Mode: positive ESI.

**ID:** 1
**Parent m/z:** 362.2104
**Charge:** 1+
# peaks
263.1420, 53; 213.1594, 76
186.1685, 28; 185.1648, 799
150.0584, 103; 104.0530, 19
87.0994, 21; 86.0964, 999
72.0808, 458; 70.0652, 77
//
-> Ion C16H32N3O4S+, likely [M+H]+ of C16H31N3O4S; structure open. Likely class: Polypeptides. Retention 181 s.
Chance of each structure for C16H31N3O4S [M+H]+: Ile-Val-Met, CCC(C)C(N)C(=O)NC(C(=O)NC(CCSC)C(=O)O)C(C)C, p=0.19; Leu-Val-Met, CSCCC(NC(=O)C(NC(=O)C(N)CC(C)C)C(C)C)C(=O)O, p=0.05; Val-Ile-Met, CCC(C)C(NC(=O)C(N)C(C)C)C(=O)NC(CCSC)C(=O)O, p=0.04; not listed, p=0.72
Peak assignments: m/z 263.1420 C11H23N2O3S+ (loss of C5H9NO); m/z 213.1594 C11H21N2O2+; m/z 185.1648 C10H21N2O+; m/z 150.0584 C5H12NO2S+; m/z 86.0964 C5H12N+; m/z 72.0808 C4H10N+; m/z 70.0652 C4H8N+

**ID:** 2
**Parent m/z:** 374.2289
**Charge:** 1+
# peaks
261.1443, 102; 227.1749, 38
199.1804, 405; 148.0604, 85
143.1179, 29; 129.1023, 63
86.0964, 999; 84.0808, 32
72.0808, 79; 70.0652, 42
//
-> [M+H]+ of C17H31N3O6; a weak lead is Ile-Ile-Glu, CCC(C)C(N)C(=O)NC(C(=O)NC(CCC(=O)O)C(=O)O)C(C)CC or something close to it. Retention 162 s.
Chance of each structure for C17H31N3O6 [M+H]+: Ile-Ile-Glu, CCC(C)C(N)C(=O)NC(C(=O)NC(CCC(=O)O)C(=O)O)C(C)CC, p=0.17; Leu-Leu-Glu, CC(C)CC(N)C(=O)NC(CC(C)C)C(=O)NC(CCC(=O)O)C(=O)O, p=0.10; Ile-Leu-Glu, CCC(C)C(N)C(=O)NC(CC(C)C)C(=O)NC(CCC(=O)O)C(=O)O, p=0.07; Leu-Ile-Glu, CCC(C)C(NC(=O)C(N)CC(C)C)C(=O)NC(CCC(=O)O)C(=O)O, p=0.05; not listed, p=0.61
Peak assignments: m/z 261.1443 C11H21N2O5+; m/z 199.1804 C11H23N2O+; m/z 148.0604 C5H10NO4+; m/z 129.1023 C6H13N2O+; m/z 86.0964 C5H12N+; m/z 72.0808 C4H10N+; m/z 70.0652 C4H8N+

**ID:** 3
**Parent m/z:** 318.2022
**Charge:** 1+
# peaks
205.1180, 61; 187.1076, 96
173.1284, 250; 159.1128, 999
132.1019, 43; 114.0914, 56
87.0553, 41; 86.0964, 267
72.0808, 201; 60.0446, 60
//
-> [M+H]+ of C14H27N3O5; a weak lead is Ser-Val-Leu, CC(C)CC(NC(=O)C(NC(=O)C(N)CO)C(C)C)C(=O)O or something close to it. Retention 177 s.
Chance of each structure for C14H27N3O5 [M+H]+: Ser-Val-Ile, CCC(C)C(NC(=O)C(NC(=O)C(N)CO)C(C)C)C(=O)O, p=0.20; Ser-Val-Leu, CC(C)CC(NC(=O)C(NC(=O)C(N)CO)C(C)C)C(=O)O, p=0.15; Ser-Leu-Val, CC(C)CC(NC(=O)C(N)CO)C(=O)NC(C(=O)O)C(C)C, p=0.07; not listed, p=0.58
Peak assignments: m/z 205.1180 C8H17N2O4+; m/z 187.1076 C8H15N2O3+; m/z 173.1284 C8H17N2O2+; m/z 159.1128 C7H15N2O2+; m/z 132.1019 C6H14NO2+; m/z 114.0914 C6H12NO+; m/z 87.0553 C3H7N2O+; m/z 86.0964 C5H12N+; m/z 72.0808 C4H10N+; m/z 60.0446 C2H6NO+

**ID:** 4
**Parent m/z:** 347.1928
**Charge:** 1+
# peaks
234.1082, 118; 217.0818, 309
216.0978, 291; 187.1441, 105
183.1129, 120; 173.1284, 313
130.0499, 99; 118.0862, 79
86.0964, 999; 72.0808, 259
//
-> [M+H]+ of C14H26N4O6; a weak lead is Ile-Asn-Thr, CCC(C)C(N)C(=O)NC(CC(N)=O)C(=O)NC(C(=O)O)C(C)O or something close to it. Likely class: Polypeptides. Retention 126 s.
Chance of each structure for C14H26N4O6 [M+H]+: Ile-Asn-Thr, CCC(C)C(N)C(=O)NC(CC(N)=O)C(=O)NC(C(=O)O)C(C)O, p=0.42; Leu-Asn-Thr, CC(C)CC(N)C(=O)NC(CC(N)=O)C(=O)NC(C(=O)O)C(C)O, p=0.07; not listed, p=0.51
Peak assignments: m/z 234.1082 C8H16N3O5+; m/z 217.0818 C8H13N2O5+; m/z 216.0978 C8H14N3O4+; m/z 187.1441 C9H19N2O2+; m/z 183.1129 C9H15N2O2+; m/z 173.1284 C8H17N2O2+; m/z 130.0499 C5H8NO3+; m/z 118.0862 C5H12NO2+; m/z 86.0964 C5H12N+; m/z 72.0808 C4H10N+

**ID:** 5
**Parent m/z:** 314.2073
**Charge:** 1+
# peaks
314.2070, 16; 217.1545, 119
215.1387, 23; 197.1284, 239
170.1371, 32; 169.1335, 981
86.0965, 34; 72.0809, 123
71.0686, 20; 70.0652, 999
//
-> Likely Pro-Val-Val, CC(C)C(NC(=O)C(NC(=O)C1CCCN1)C(C)C)C(=O)O or a close isomer (C15H27N3O4, [M+H]+). Retention 164 s.
Chance of each structure for C15H27N3O4 [M+H]+: Pro-Val-Val, CC(C)C(NC(=O)C(NC(=O)C1CCCN1)C(C)C)C(=O)O, p=0.75; not listed, p=0.25
Peak assignments: m/z 314.2070 C15H28N3O4+ precursor; m/z 217.1545 C10H21N2O3+ (loss of C5H7NO); m/z 197.1284 C10H17N2O2+; m/z 169.1335 C9H17N2O+; m/z 72.0809 C4H10N+; m/z 70.0652 C4H8N+

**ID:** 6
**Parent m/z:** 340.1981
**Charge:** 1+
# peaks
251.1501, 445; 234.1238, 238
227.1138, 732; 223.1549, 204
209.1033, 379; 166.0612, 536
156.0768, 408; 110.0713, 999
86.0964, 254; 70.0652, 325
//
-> Ion C15H26N5O4+, likely [M+H]+ of C15H25N5O4; structure open. Retention 117 s.
Chance of each structure for C15H25N5O4 [M+H]+: CCC(C)C(NC(=O)C(Cc1cnc[nH]1)NC(=O)C(C)N)C(=O)O, p=0.09; CC(C)CC(NC(=O)C(Cc1cnc[nH]1)NC(=O)C(C)N)C(=O)O, p=0.04; not listed, p=0.87
Peak assignments: m/z 251.1501 C12H19N4O2+ (loss of C3H7NO2); m/z 234.1238 C12H16N3O2+; m/z 227.1138 C9H15N4O3+; m/z 223.1549 C11H19N4O+; m/z 209.1033 C9H13N4O2+; m/z 166.0612 C7H8N3O2+; m/z 156.0768 C6H10N3O2+; m/z 110.0713 C5H8N3+; m/z 86.0964 C5H12N+; m/z 70.0652 C4H8N+

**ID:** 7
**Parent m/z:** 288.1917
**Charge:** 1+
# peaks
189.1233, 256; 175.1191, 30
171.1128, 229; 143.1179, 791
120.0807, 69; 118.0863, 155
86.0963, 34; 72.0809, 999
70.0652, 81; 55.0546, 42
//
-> [M+H]+ of C13H25N3O4; a weak lead is Val-Ala-Val, CC(NC(=O)C(N)C(C)C)C(=O)NC(C(=O)O)C(C)C or something close to it. Retention 156 s.
Chance of each structure for C13H25N3O4 [M+H]+: Val-Ala-Val, CC(NC(=O)C(N)C(C)C)C(=O)NC(C(=O)O)C(C)C, p=0.53; not listed, p=0.47
Peak assignments: m/z 189.1233 C8H17N2O3+ (loss of C5H9NO); m/z 171.1128 C8H15N2O2+; m/z 143.1179 C7H15N2O+; m/z 120.0807 C8H10N+; m/z 118.0863 C5H12NO2+; m/z 72.0809 C4H10N+; m/z 70.0652 C4H8N+; m/z 55.0546 C4H7+

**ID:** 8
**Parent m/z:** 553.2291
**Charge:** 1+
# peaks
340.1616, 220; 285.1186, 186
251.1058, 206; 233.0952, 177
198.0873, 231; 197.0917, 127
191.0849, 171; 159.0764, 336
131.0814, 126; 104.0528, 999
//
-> Ion C20H37N6O10S+, likely [M+H]+ of C20H36N6O10S; structure open. Retention 128 s.
Peak assignments: m/z 340.1616 C14H22N5O5+; m/z 198.0873 C8H12N3O3+; m/z 197.0917 C9H13N2O3+; m/z 159.0764 C6H11N2O3+; m/z 131.0814 C5H11N2O2+; m/z 104.0528 C4H10NS+

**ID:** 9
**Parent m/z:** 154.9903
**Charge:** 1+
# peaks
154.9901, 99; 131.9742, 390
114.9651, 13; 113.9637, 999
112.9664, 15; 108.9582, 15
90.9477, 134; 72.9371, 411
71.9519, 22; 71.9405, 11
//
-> Reads as inorganic or metal-containing ion. Retention 206 s.

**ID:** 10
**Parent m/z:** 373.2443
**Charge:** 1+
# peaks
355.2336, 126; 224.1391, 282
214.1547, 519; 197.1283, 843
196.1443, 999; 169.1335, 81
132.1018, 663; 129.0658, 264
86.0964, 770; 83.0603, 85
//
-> [M+H]+ of C17H32N4O5; a weak lead is Gln-Leu-Ile, CCC(C)C(NC(=O)C(CC(C)C)NC(=O)C(N)CCC(N)=O)C(=O)O or something close to it. Retention 187 s.
Chance of each structure for C17H32N4O5 [M+H]+: Gln-Ile-Leu, CCC(C)C(NC(=O)C(N)CCC(N)=O)C(=O)NC(CC(C)C)C(=O)O, p=0.13; Gln-Leu-Leu, CC(C)CC(NC(=O)C(CC(C)C)NC(=O)C(N)CCC(N)=O)C(=O)O, p=0.12; Gln-Leu-Ile, CCC(C)C(NC(=O)C(CC(C)C)NC(=O)C(N)CCC(N)=O)C(=O)O, p=0.08; Gln-Ile-Ile, CCC(C)C(NC(=O)C(NC(=O)C(N)CCC(N)=O)C(C)CC)C(=O)O, p=0.06; not listed, p=0.61
Peak assignments: m/z 355.2336 C17H31N4O4+ (loss of H2O); m/z 224.1391 C11H18N3O2+; m/z 214.1547 C10H20N3O2+; m/z 197.1283 C10H17N2O2+; m/z 196.1443 C10H18N3O+; m/z 169.1335 C9H17N2O+; m/z 132.1018 C6H14NO2+; m/z 129.0658 C5H9N2O2+; m/z 86.0964 C5H12N+; m/z 83.0603 C4H7N2+

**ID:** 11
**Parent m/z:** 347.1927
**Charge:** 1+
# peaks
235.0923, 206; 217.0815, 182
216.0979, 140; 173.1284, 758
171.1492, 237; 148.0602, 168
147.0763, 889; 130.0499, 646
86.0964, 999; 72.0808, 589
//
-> Ion C14H27N4O6+, likely [M+H]+ of C14H26N4O6; structure open. Retention 121 s.
Chance of each structure for C14H26N4O6 [M+H]+: Leu-Ser-Gln, CC(C)CC(N)C(=O)NC(CO)C(=O)NC(CCC(N)=O)C(=O)O, p=0.08; Ser-Leu-Gln, CC(C)CC(NC(=O)C(N)CO)C(=O)NC(CCC(N)=O)C(=O)O, p=0.06; not listed, p=0.86
Peak assignments: m/z 235.0923 C8H15N2O6+; m/z 217.0815 C8H13N2O5+; m/z 216.0979 C8H14N3O4+; m/z 173.1284 C8H17N2O2+; m/z 171.1492 C9H19N2O+; m/z 148.0602 C5H10NO4+; m/z 147.0763 C5H11N2O3+; m/z 130.0499 C5H8NO3+; m/z 86.0964 C5H12N+; m/z 72.0808 C4H10N+

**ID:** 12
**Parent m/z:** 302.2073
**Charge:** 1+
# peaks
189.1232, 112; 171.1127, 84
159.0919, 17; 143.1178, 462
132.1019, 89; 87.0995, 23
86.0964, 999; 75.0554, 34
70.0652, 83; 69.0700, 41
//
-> [M+H]+ of C14H27N3O4; a weak lead is Gly-Leu-Ile, CCC(C)C(NC(=O)C(CC(C)C)NC(=O)CN)C(=O)O or something close to it. Retention 190 s.
Chance of each structure for C14H27N3O4 [M+H]+: Gly-Ile-Ile, CCC(C)C(NC(=O)C(NC(=O)CN)C(C)CC)C(=O)O, p=0.17; Gly-Leu-Ile, CCC(C)C(NC(=O)C(CC(C)C)NC(=O)CN)C(=O)O, p=0.05; Gly-Ile-Leu, CCC(C)C(NC(=O)CN)C(=O)NC(CC(C)C)C(=O)O, p=0.04; not listed, p=0.74
Peak assignments: m/z 189.1232 C8H17N2O3+; m/z 171.1127 C8H15N2O2+; m/z 143.1178 C7H15N2O+; m/z 132.1019 C6H14NO2+; m/z 86.0964 C5H12N+; m/z 70.0652 C4H8N+; m/z 69.0700 C5H9+

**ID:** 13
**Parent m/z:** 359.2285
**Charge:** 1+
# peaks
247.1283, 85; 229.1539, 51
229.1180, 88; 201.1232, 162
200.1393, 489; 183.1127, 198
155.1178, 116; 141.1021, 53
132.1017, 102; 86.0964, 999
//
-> [M+H]+ of C16H30N4O5; a weak lead is Asn-Leu-Ile, CCC(C)C(NC(=O)C(CC(C)C)NC(=O)C(N)CC(N)=O)C(=O)O or something close to it. Retention 192 s.
Peak assignments: m/z 247.1283 C10H19N2O5+; m/z 229.1539 C11H21N2O3+; m/z 229.1180 C10H17N2O4+; m/z 201.1232 C9H17N2O3+; m/z 200.1393 C9H18N3O2+; m/z 183.1127 C9H15N2O2+; m/z 155.1178 C8H15N2O+; m/z 141.1021 C7H13N2O+; m/z 132.1017 C6H14NO2+; m/z 86.0964 C5H12N+

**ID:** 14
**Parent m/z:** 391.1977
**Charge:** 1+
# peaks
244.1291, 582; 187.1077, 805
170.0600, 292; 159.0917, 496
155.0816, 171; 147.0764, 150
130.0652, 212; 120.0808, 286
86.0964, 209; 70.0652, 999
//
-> [M+H]+ of C19H26N4O5; a weak lead is CC(C)C(NC(=O)C(N)Cc1c[nH]c2ccccc12)C(=O)NC(CO)C(=O)O or something close to it. Retention 167 s.
Chance of each structure for C19H26N4O5 [M+H]+: CC(C)C(NC(=O)C(N)Cc1c[nH]c2ccccc12)C(=O)NC(CO)C(=O)O, p=0.21; not listed, p=0.79
Peak assignments: m/z 244.1291 C10H18N3O4+; m/z 187.1077 C8H15N2O3+; m/z 170.0600 C11H8NO+; m/z 159.0917 C10H11N2+; m/z 155.0816 C7H11N2O2+; m/z 147.0764 C5H11N2O3+; m/z 130.0652 C9H8N+; m/z 120.0808 C8H10N+; m/z 86.0964 C5H12N+; m/z 70.0652 C4H8N+

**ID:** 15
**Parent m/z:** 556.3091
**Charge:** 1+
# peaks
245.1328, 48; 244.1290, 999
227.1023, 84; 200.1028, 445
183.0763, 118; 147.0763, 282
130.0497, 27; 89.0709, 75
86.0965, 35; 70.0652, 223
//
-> Tentative composition C24H42N7O8+. Retention 150 s.
Peak assignments: m/z 244.1290 C10H18N3O4+; m/z 227.1023 C10H15N2O4+; m/z 200.1028 C8H14N3O3+; m/z 183.0763 C8H11N2O3+; m/z 147.0763 C5H11N2O3+; m/z 89.0709 C3H9N2O+; m/z 70.0652 C4H8N+

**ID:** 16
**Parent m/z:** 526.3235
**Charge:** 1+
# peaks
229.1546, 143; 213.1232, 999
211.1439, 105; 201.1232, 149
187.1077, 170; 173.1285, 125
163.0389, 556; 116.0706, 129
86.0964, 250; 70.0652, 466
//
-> Ion C25H44N5O7+, likely [M+H]+ of C25H43N5O7; structure open. Retention 205 s.
Chance of each structure for C25H43N5O7 [M+H]+: CCC(C)C(NC(=O)C(CO)NC(=O)C(N)CC(C)C)C(=O)N1CCCC1C(=O)N1CCCC1C(=O)O, p=0.20; CCC(C)C(NC(=O)C1CCCN1)C(=O)NC(CO)C(=O)NC(C(=O)N1CCCC1C(=O)O)C(C)CC (in silico), p=0.03; not listed, p=0.77
Peak assignments: m/z 229.1546 C11H21N2O3+; m/z 213.1232 C10H17N2O3+; m/z 211.1439 C11H19N2O2+; m/z 201.1232 C9H17N2O3+; m/z 187.1077 C8H15N2O3+; m/z 173.1285 C8H17N2O2+; m/z 163.0389 C9H7O3+; m/z 116.0706 C5H10NO2+; m/z 86.0964 C5H12N+; m/z 70.0652 C4H8N+

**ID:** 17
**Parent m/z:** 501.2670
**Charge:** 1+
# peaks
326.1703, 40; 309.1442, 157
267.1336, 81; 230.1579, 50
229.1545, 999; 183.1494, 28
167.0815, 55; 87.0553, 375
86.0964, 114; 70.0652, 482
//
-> Tentative composition C21H37N6O8+. Retention 166 s.
Peak assignments: m/z 326.1703 C15H24N3O5+; m/z 309.1442 C15H21N2O5+; m/z 267.1336 C13H19N2O4+; m/z 229.1545 C11H21N2O3+; m/z 167.0815 C8H11N2O2+; m/z 87.0553 C3H7N2O+; m/z 86.0964 C5H12N+; m/z 70.0652 C4H8N+

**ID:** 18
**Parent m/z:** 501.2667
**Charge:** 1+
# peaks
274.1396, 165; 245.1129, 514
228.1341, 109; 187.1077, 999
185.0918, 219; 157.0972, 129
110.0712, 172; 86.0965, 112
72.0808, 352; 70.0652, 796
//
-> Tentative composition C21H37N6O8+. Likely class: Polypeptides. Retention 144 s.
Peak assignments: m/z 274.1396 C11H20N3O5+; m/z 245.1129 C10H17N2O5+; m/z 228.1341 C10H18N3O3+; m/z 187.1077 C8H15N2O3+; m/z 185.0918 C8H13N2O3+; m/z 157.0972 C7H13N2O2+; m/z 110.0712 C5H8N3+; m/z 86.0965 C5H12N+; m/z 72.0808 C4H10N+; m/z 70.0652 C4H8N+

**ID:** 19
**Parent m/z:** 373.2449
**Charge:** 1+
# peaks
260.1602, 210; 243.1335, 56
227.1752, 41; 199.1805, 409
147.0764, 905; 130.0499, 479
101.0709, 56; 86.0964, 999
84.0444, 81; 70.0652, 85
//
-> [M+H]+ of C17H32N4O5; a weak lead is Ile-Ile-Gln, CCC(C)C(N)C(=O)NC(C(=O)NC(CCC(N)=O)C(=O)O)C(C)CC or something close to it. Retention 153 s.
Chance of each structure for C17H32N4O5 [M+H]+: Ile-Ile-Gln, CCC(C)C(N)C(=O)NC(C(=O)NC(CCC(N)=O)C(=O)O)C(C)CC, p=0.12; Ile-Leu-Gln, CCC(C)C(N)C(=O)NC(CC(C)C)C(=O)NC(CCC(N)=O)C(=O)O, p=0.04; Leu-Leu-Gln, CC(C)CC(N)C(=O)NC(CC(C)C)C(=O)NC(CCC(N)=O)C(=O)O, p=0.03; not listed, p=0.81
Peak assignments: m/z 260.1602 C11H22N3O4+; m/z 243.1335 C11H19N2O4+; m/z 227.1752 C12H23N2O2+; m/z 199.1805 C11H23N2O+; m/z 147.0764 C5H11N2O3+; m/z 130.0499 C5H8NO3+; m/z 101.0709 C4H9N2O+; m/z 86.0964 C5H12N+; m/z 84.0444 C4H6NO+; m/z 70.0652 C4H8N+

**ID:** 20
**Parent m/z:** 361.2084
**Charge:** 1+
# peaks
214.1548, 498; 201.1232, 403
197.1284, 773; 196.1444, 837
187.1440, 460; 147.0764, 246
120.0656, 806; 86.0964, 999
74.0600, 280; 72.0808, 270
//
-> Ion C15H29N4O6+, likely [M+H]+ of C15H28N4O6; structure open. Retention 124 s.
Chance of each structure for C15H28N4O6 [M+H]+: Gln-Leu-Thr, CC(C)CC(NC(=O)C(N)CCC(N)=O)C(=O)NC(C(=O)O)C(C)O, p=0.11; Gln-Ile-Thr, CCC(C)C(NC(=O)C(N)CCC(N)=O)C(=O)NC(C(=O)O)C(C)O, p=0.08; not listed, p=0.81
Peak assignments: m/z 214.1548 C10H20N3O2+; m/z 201.1232 C9H17N2O3+; m/z 197.1284 C10H17N2O2+; m/z 196.1444 C10H18N3O+; m/z 187.1440 C9H19N2O2+; m/z 147.0764 C5H11N2O3+; m/z 120.0656 C4H10NO3+; m/z 86.0964 C5H12N+; m/z 74.0600 C3H8NO+; m/z 72.0808 C4H10N+

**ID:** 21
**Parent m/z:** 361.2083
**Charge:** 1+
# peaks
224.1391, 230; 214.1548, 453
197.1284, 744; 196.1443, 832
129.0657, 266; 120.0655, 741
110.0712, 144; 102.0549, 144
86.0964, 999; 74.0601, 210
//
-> Ion C15H29N4O6+, likely [M+H]+ of C15H28N4O6; structure open. Retention 130 s.
Chance of each structure for C15H28N4O6 [M+H]+: Gln-Leu-Thr, CC(C)CC(NC(=O)C(N)CCC(N)=O)C(=O)NC(C(=O)O)C(C)O, p=0.11; Gln-Ile-Thr, CCC(C)C(NC(=O)C(N)CCC(N)=O)C(=O)NC(C(=O)O)C(C)O, p=0.08; not listed, p=0.81
Peak assignments: m/z 224.1391 C11H18N3O2+; m/z 214.1548 C10H20N3O2+; m/z 197.1284 C10H17N2O2+; m/z 196.1443 C10H18N3O+; m/z 129.0657 C5H9N2O2+; m/z 120.0655 C4H10NO3+; m/z 110.0712 C5H8N3+; m/z 102.0549 C4H8NO2+; m/z 86.0964 C5H12N+; m/z 74.0601 C3H8NO+

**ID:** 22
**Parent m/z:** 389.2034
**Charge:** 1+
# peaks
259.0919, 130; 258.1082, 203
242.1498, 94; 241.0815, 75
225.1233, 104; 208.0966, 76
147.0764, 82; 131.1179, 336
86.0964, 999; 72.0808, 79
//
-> [M+H]+ of C16H28N4O7; a weak lead is Leu-Gln-Glu, CC(C)CC(N)C(=O)NC(CCC(N)=O)C(=O)NC(CCC(=O)O)C(=O)O or something close to it. Retention 122 s.
Chance of each structure for C16H28N4O7 [M+H]+: Ile-Gln-Glu, CCC(C)C(N)C(=O)NC(CCC(N)=O)C(=O)NC(CCC(=O)O)C(=O)O, p=0.17; Leu-Gln-Glu, CC(C)CC(N)C(=O)NC(CCC(N)=O)C(=O)NC(CCC(=O)O)C(=O)O, p=0.11; not listed, p=0.72
Peak assignments: m/z 259.0919 C10H15N2O6+; m/z 258.1082 C10H16N3O5+; m/z 242.1498 C11H20N3O3+; m/z 241.0815 C10H13N2O5+; m/z 225.1233 C11H17N2O3+; m/z 208.0966 C11H14NO3+; m/z 147.0764 C5H11N2O3+; m/z 131.1179 C6H15N2O+; m/z 86.0964 C5H12N+; m/z 72.0808 C4H10N+

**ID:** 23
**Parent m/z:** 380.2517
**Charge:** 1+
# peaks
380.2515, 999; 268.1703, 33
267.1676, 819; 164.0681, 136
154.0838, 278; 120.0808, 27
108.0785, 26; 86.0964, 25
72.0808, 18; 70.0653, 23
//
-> Ion C18H35N3NaO4+, likely [M+Na]+ of C18H35N3O4; structure open. Retention 217 s.
Peak assignments: m/z 380.2515 C18H35N3NaO4+ precursor; m/z 267.1676 C12H24N2NaO3+; m/z 164.0681 C7H11NNaO2+; m/z 154.0838 C6H13NNaO2+

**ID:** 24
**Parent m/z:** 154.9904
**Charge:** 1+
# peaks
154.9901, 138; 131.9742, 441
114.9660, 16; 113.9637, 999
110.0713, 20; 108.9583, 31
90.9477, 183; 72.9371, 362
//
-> Reads as inorganic or metal-containing ion. Retention 122 s.

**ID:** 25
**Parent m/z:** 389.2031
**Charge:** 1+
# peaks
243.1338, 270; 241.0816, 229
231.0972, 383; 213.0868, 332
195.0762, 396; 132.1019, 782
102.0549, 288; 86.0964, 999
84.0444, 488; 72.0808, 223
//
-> Ion C16H29N4O7+, likely [M+H]+ of C16H28N4O7; structure open. Retention 155 s.
Peak assignments: m/z 243.1338 C11H19N2O4+; m/z 241.0816 C10H13N2O5+; m/z 231.0972 C9H15N2O5+; m/z 213.0868 C9H13N2O4+; m/z 195.0762 C9H11N2O3+; m/z 132.1019 C6H14NO2+; m/z 102.0549 C4H8NO2+; m/z 86.0964 C5H12N+; m/z 84.0444 C4H6NO+; m/z 72.0808 C4H10N+

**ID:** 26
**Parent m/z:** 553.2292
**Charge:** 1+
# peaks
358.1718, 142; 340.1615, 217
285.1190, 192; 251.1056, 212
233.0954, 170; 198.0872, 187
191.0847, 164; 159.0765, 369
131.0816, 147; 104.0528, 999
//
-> Ion C20H37N6O10S+, likely [M+H]+ of C20H36N6O10S; structure open. Retention 122 s.
Peak assignments: m/z 340.1615 C14H22N5O5+; m/z 285.1190 C11H17N4O5+; m/z 198.0872 C8H12N3O3+; m/z 159.0765 C6H11N2O3+; m/z 131.0816 C5H11N2O2+; m/z 104.0528 C4H10NS+

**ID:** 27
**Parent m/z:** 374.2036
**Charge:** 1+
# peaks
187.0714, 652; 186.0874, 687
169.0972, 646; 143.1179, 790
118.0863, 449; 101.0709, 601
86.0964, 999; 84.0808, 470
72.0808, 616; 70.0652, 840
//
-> Tentative composition C15H28N5O6+. A better scan would help confirm this. Retention 124 s.
Peak assignments: m/z 187.0714 C7H11N2O4+; m/z 186.0874 C7H12N3O3+; m/z 169.0972 C8H13N2O2+; m/z 143.1179 C7H15N2O+; m/z 118.0863 C5H12NO2+; m/z 101.0709 C4H9N2O+; m/z 86.0964 C5H12N+; m/z 84.0808 C5H10N+; m/z 72.0808 C4H10N+; m/z 70.0652 C4H8N+

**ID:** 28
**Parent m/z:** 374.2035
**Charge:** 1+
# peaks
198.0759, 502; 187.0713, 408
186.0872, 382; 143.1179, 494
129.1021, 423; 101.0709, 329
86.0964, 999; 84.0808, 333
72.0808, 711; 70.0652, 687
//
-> Tentative composition C15H28N5O6+. Retention 131 s.
Peak assignments: m/z 198.0759 C9H12NO4+; m/z 187.0713 C7H11N2O4+; m/z 186.0872 C7H12N3O3+; m/z 143.1179 C7H15N2O+; m/z 129.1021 C6H13N2O+; m/z 101.0709 C4H9N2O+; m/z 86.0964 C5H12N+; m/z 84.0808 C5H10N+; m/z 72.0808 C4H10N+; m/z 70.0652 C4H8N+

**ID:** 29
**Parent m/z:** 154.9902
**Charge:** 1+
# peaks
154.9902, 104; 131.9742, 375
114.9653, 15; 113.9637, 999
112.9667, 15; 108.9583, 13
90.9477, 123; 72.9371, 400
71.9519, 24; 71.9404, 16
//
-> Reads as inorganic or metal-containing ion. Retention 218 s.

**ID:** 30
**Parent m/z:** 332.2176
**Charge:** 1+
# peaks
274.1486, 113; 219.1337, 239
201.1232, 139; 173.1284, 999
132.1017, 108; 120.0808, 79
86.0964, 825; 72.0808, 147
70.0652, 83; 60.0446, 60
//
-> [M+H]+ of C15H29N3O5; a weak lead is Leu-Ser-Ile, CCC(C)C(NC(=O)C(CO)NC(=O)C(N)CC(C)C)C(=O)O or something close to it. Retention 194 s.
Chance of each structure for C15H29N3O5 [M+H]+: Ile-Ser-Ile, CCC(C)C(N)C(=O)NC(CO)C(=O)NC(C(=O)O)C(C)CC, p=0.11; Leu-Ser-Leu, CC(C)CC(N)C(=O)NC(CO)C(=O)NC(CC(C)C)C(=O)O, p=0.06; Ile-Ser-Leu, CCC(C)C(N)C(=O)NC(CO)C(=O)NC(CC(C)C)C(=O)O, p=0.04; Leu-Ser-Ile, CCC(C)C(NC(=O)C(CO)NC(=O)C(N)CC(C)C)C(=O)O, p=0.04; not listed, p=0.75
Peak assignments: m/z 219.1337 C9H19N2O4+; m/z 201.1232 C9H17N2O3+; m/z 173.1284 C8H17N2O2+; m/z 132.1017 C6H14NO2+; m/z 120.0808 C8H10N+; m/z 86.0964 C5H12N+; m/z 72.0808 C4H10N+; m/z 70.0652 C4H8N+; m/z 60.0446 C2H6NO+

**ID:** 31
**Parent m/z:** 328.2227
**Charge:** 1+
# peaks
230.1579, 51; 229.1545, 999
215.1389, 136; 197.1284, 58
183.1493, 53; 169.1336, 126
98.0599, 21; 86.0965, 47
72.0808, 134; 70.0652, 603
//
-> [M+H]+ of C16H29N3O4; a weak lead is Diprotin B, CC(C)CC(NC(=O)C1CCCN1C(=O)C(N)C(C)C)C(=O)O or something close to it. Retention 181 s.
Chance of each structure for C16H29N3O4 [M+H]+: Diprotin B, CC(C)CC(NC(=O)C1CCCN1C(=O)C(N)C(C)C)C(=O)O, p=0.30; CCC(C)C(NC(=O)C1CCCN1C(=O)C(N)C(C)C)C(=O)O, p=0.11; not listed, p=0.59
Peak assignments: m/z 229.1545 C11H21N2O3+ (loss of C5H9NO); m/z 215.1389 C10H19N2O3+; m/z 197.1284 C10H17N2O2+; m/z 183.1493 C10H19N2O+; m/z 169.1336 C9H17N2O+; m/z 86.0965 C5H12N+; m/z 72.0808 C4H10N+; m/z 70.0652 C4H8N+

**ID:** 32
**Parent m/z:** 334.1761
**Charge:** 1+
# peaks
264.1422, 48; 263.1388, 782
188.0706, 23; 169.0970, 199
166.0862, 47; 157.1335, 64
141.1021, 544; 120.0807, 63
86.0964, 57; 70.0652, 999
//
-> Likely Ala-Pro-Phe, CC(N)C(=O)N1CCCC1C(=O)NC(Cc1ccccc1)C(=O)O or a close isomer (C17H23N3O4, [M+H]+). Likely class: Polypeptides. Retention 179 s.
Chance of each structure for C17H23N3O4 [M+H]+: Ala-Pro-Phe, CC(N)C(=O)N1CCCC1C(=O)NC(Cc1ccccc1)C(=O)O, p=0.74; not listed, p=0.26
Peak assignments: m/z 263.1388 C14H19N2O3+ (loss of C3H5NO); m/z 169.0970 C8H13N2O2+; m/z 166.0862 C9H12NO2+; m/z 157.1335 C8H17N2O+; m/z 141.1021 C7H13N2O+; m/z 120.0807 C8H10N+; m/z 86.0964 C5H12N+; m/z 70.0652 C4H8N+

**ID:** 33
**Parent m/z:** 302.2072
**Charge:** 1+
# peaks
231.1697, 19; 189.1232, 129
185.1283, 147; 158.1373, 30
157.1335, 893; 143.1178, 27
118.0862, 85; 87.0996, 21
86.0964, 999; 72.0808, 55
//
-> [M+H]+ of C14H27N3O4; a weak lead is Ala-Ile-Val, CCC(C)C(NC(=O)C(C)N)C(=O)NC(C(=O)O)C(C)C or something close to it. Retention 172 s.
Chance of each structure for C14H27N3O4 [M+H]+: Ala-Ile-Val, CCC(C)C(NC(=O)C(C)N)C(=O)NC(C(=O)O)C(C)C, p=0.59; Ala-Leu-Val, CC(C)CC(NC(=O)C(C)N)C(=O)NC(C(=O)O)C(C)C, p=0.06; not listed, p=0.35
Peak assignments: m/z 189.1232 C8H17N2O3+; m/z 185.1283 C9H17N2O2+; m/z 157.1335 C8H17N2O+; m/z 118.0862 C5H12NO2+; m/z 86.0964 C5H12N+; m/z 72.0808 C4H10N+

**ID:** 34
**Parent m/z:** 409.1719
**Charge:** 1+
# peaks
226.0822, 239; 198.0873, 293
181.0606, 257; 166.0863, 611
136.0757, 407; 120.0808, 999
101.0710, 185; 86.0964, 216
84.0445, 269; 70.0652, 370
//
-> [M+H]+ of C18H24N4O7; a weak lead is Gln-Asp-Phe, NC(=O)CCC(N)C(=O)NC(CC(=O)O)C(=O)NC(Cc1ccccc1)C(=O)O or something close to it. Likely class: Polypeptides. Retention 162 s.
Chance of each structure for C18H24N4O7 [M+H]+: Gln-Asp-Phe, NC(=O)CCC(N)C(=O)NC(CC(=O)O)C(=O)NC(Cc1ccccc1)C(=O)O, p=0.67; not listed, p=0.33
Peak assignments: m/z 226.0822 C9H12N3O4+; m/z 198.0873 C8H12N3O3+; m/z 181.0606 C8H9N2O3+; m/z 166.0863 C9H12NO2+; m/z 136.0757 C8H10NO+; m/z 120.0808 C8H10N+; m/z 101.0710 C4H9N2O+; m/z 86.0964 C5H12N+; m/z 84.0445 C4H6NO+; m/z 70.0652 C4H8N+

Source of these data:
Study organism: Mammalia
Instrument: Q Exactive
Material: in vitro digested food
Extract: 50% methanol
Method: LC-MS/MS, Q Exactive, DDA
Study: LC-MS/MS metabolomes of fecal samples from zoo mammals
